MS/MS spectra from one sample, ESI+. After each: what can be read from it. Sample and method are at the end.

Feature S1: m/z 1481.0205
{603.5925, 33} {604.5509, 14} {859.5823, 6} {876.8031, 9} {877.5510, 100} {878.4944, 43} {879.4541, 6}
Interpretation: Tentative composition C81H150NaO17P2+. The selected precursor is its M+1 isotope peak. Retention 4085 s.

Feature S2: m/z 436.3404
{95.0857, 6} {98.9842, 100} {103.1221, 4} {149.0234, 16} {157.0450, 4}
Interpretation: Tentative composition C26H46NO4+. This scan alone may not settle the call. Some main peaks are unassigned, so the spectrum may be mixed. Retention 3932 s.

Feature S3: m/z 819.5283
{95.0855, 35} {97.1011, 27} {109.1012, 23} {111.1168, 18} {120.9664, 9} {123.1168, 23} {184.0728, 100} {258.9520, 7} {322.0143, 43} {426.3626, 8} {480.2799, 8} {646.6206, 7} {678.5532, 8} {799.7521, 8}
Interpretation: Low-mass fragments fit 123.1168 C9H15+, 111.1168 C8H15+, 109.1012 C8H13+, 97.1011 C7H13+, 95.0855 C7H11+. Retention 4008 s.

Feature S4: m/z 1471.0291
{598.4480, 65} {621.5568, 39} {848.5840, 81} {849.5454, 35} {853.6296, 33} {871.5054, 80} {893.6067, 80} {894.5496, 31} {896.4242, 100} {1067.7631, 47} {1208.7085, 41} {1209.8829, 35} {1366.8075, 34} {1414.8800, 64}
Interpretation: Tentative composition C81H150NO17P2+. Some main peaks are unassigned, so the spectrum may be mixed. Retention 4000 s.

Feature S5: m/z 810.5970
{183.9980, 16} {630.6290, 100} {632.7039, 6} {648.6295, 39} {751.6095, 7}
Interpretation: Probably PC 38:4, C46H84NO8P, as [M+H]+. Retention 4019 s.
Peak formulas, by exact mass: 648.6295 C42H82NO3+

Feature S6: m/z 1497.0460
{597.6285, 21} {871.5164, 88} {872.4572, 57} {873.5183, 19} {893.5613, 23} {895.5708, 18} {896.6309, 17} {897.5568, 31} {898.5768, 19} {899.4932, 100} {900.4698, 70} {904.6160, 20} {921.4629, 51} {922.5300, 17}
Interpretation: Tentative composition C83H152NO17P2+. This scan alone may not settle the call. Some main peaks are unassigned, so the spectrum may be mixed. Retention 3945 s.

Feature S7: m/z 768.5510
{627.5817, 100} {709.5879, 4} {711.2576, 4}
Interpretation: Tentative composition C43H79NO8P+. Retention 3983 s.

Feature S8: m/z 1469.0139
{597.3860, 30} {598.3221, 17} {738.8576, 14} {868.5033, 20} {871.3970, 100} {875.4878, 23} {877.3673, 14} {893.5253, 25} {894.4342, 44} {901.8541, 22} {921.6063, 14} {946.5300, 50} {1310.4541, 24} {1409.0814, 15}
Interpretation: Tentative composition C81H148NO17P2+. This scan alone may not settle the call. Some main peaks are unassigned, so the spectrum may be mixed. Retention 3962 s.

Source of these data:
Species: Mus musculus
Instrument: LTQ Orbitrap Velos
Sample metadata: material: brain cortex; method: LC-MS/MS lipidomics, positive mode, C18 150 mm; treatment: wild-type West Nile virus; time: 2 days; extract: MPLEx chloroform/methanol, lipid phase; strain: C57BL/6J
Project: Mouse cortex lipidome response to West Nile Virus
